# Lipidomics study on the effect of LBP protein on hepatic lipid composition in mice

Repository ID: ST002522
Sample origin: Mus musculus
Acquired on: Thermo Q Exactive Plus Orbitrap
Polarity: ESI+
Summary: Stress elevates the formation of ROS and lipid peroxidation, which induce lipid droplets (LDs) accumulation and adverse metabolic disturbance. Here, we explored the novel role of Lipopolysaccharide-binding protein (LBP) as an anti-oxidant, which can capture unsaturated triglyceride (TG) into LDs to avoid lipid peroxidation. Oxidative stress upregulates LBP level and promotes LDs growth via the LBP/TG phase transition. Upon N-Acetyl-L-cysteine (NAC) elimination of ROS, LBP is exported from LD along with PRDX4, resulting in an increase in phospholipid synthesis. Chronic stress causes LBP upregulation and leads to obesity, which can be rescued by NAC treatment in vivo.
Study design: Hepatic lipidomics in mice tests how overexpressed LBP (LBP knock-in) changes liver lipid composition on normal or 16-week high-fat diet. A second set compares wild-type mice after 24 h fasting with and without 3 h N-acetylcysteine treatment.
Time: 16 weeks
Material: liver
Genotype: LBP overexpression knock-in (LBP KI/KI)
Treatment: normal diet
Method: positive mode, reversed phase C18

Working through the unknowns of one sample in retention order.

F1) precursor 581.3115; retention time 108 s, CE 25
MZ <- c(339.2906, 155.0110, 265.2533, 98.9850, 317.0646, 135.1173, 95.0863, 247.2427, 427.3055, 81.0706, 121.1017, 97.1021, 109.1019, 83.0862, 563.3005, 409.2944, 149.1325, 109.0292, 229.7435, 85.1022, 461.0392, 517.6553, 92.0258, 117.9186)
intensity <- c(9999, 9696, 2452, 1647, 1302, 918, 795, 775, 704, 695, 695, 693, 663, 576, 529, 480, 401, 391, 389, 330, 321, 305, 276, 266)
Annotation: Composition C27H50O11P+; not identified further.

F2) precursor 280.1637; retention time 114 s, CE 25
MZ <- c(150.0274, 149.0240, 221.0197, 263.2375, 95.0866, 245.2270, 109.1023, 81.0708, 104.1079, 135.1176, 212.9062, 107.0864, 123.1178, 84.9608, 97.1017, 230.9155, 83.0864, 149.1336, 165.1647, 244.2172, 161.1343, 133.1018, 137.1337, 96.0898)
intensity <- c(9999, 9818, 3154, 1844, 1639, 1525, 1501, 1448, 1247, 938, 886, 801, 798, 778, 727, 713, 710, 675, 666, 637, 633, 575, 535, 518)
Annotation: Composition C16H23O4+; not identified further. What was isolated is the M+1 isotope of that ion. The spectrum may be mixed.

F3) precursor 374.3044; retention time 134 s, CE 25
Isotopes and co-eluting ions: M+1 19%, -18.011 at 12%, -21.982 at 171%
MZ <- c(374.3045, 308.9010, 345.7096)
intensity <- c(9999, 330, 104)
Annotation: Composition C22H41NNaO2+; not identified further. Another ion of the same compound would help confirm this.

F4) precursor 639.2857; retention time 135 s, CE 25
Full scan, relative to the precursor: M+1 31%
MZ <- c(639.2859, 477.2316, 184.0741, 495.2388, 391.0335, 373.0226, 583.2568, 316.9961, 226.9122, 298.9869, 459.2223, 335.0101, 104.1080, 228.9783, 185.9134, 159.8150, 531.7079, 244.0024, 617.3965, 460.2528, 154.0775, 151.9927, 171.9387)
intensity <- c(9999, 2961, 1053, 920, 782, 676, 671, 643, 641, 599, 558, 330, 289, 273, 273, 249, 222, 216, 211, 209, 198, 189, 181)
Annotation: Neutral losses: C6H12O6 to 459.2223. Fragments with one fitting formula: 104.1080 C5H14NO+. Formula: undetermined. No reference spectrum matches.

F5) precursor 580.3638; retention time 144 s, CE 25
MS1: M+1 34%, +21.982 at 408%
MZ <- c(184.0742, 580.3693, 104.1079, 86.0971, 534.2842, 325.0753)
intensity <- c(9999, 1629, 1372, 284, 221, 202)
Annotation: Ion C28H55NO9P+, likely [M+H]+ of C28H54NO9P; structure open.
Peaks: m/z 104.1079 C5H14NO+; m/z 184.0742 C5H15NO4P+; m/z 580.3693 C28H55NO9P+ precursor

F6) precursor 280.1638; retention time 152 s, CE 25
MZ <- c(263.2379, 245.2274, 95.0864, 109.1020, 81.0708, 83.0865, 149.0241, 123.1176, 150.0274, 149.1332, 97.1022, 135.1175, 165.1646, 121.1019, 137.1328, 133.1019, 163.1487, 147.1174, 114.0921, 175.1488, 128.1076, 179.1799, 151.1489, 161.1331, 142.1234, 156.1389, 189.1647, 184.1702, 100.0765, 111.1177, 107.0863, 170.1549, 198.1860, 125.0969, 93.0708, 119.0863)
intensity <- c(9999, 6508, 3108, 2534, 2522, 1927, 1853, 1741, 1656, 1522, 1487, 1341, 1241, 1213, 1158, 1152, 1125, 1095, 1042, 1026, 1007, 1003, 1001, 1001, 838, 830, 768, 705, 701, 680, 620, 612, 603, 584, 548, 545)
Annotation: Ion C16H23O4+, likely [M+H]+ of C16H22O4; structure open. What was isolated is the M+1 isotope of that ion. The spectrum may be mixed.

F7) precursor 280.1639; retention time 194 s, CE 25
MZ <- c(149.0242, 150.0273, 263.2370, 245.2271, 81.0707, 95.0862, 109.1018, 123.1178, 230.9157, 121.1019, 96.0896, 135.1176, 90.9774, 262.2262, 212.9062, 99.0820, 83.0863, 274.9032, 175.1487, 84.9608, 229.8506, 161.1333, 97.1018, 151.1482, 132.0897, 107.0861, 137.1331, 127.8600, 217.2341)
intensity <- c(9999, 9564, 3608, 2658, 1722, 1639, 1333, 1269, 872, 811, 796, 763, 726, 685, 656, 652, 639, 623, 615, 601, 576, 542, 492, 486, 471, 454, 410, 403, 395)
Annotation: [M+H]+ of C16H22O4; a weak lead is 2-O-butan-2-yl 1-O-butyl benzene-1,2-dicarboxylate, CCCCOC(=O)c1ccccc1C(=O)OC(C)CC or something close to it. What was isolated is the M+1 isotope of that ion. The spectrum may be mixed.

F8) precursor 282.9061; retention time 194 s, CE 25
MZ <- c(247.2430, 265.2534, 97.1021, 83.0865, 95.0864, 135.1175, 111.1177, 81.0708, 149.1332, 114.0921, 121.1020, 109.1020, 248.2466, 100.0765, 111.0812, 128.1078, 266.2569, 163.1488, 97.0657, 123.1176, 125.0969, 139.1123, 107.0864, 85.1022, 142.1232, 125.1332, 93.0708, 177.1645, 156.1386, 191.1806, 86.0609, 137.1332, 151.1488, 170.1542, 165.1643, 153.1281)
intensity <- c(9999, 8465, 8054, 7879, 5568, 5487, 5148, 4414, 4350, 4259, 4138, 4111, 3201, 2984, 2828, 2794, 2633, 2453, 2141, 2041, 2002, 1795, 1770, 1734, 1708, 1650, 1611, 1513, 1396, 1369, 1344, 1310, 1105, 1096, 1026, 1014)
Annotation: Fragments with one fitting formula: 81.0708 C6H9+. Formula: undetermined. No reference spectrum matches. The spectrum may be mixed.

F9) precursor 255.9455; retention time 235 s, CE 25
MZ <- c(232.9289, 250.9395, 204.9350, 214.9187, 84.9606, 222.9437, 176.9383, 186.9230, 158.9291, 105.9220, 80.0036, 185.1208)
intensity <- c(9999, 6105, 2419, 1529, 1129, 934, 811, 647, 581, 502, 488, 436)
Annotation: Reads as inorganic or metal-containing ion. The spectrum may be mixed.

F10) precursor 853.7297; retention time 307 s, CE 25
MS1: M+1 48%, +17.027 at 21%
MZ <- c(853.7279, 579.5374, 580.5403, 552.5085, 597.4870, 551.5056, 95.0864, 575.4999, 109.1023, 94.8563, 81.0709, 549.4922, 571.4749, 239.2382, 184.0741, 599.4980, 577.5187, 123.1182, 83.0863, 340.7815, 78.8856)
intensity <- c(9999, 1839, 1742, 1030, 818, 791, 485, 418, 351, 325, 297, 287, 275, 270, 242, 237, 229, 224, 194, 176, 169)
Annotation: Tentative composition C53H98NaO6+.
Peaks: m/z 81.0709 C6H9+; m/z 83.0863 C6H11+; m/z 95.0864 C7H11+; m/z 109.1023 C8H13+; m/z 123.1182 C9H15+; m/z 184.0741 C9H12O4+•; m/z 239.2382 C16H31O+; m/z 551.5056 C33H68NaO4+; m/z 579.5374 C35H72NaO4+; m/z 853.7279 C53H98NaO6+ precursor

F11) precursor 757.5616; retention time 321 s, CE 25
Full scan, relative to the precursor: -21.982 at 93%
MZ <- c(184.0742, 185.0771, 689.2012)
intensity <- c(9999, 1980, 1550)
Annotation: Probably PC 34:3, C42H78NO8P, as [M+H]+. What was isolated is the M+1 isotope of that ion.

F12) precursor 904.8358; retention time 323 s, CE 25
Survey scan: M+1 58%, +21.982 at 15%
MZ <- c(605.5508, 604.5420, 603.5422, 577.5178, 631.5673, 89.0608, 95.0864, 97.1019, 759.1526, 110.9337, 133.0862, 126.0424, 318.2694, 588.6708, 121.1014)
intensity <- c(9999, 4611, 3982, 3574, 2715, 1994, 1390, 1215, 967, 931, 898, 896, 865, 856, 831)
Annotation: Tentative composition C57H110NO6+. The call may need more than this one scan.

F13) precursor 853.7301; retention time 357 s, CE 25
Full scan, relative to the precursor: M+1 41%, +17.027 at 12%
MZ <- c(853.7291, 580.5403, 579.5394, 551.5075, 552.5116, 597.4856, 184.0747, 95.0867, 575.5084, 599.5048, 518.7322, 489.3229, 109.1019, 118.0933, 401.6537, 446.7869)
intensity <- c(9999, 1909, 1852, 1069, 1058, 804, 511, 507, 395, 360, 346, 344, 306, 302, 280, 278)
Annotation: Tentative composition C53H98NaO6+. Likely class: Glycerolipids.
Peaks: m/z 95.0867 C7H11+; m/z 109.1019 C8H13+; m/z 184.0747 C9H12O4+•; m/z 489.3229 C27H46NaO6+; m/z 575.5084 C37H67O4+; m/z 599.5048 C37H68NaO4+; m/z 853.7291 C53H98NaO6+ precursor

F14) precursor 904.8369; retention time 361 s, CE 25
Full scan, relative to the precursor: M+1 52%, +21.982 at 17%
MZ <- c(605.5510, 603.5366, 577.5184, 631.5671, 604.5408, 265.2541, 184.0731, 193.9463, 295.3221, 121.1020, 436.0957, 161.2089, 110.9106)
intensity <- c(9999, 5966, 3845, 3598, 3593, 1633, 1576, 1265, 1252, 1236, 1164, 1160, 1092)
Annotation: Tentative composition C57H110NO6+. The call may need more than this one scan.

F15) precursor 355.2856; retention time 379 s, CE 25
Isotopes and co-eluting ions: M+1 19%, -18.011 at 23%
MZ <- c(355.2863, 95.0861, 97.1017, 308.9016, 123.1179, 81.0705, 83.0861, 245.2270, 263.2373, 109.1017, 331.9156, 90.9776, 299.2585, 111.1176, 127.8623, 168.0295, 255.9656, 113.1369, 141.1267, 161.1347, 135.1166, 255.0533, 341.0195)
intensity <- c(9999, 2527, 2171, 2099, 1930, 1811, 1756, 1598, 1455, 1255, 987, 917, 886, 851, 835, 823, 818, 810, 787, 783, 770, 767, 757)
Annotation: Composition C21H39O4+; not identified further. A better scan would help confirm this.
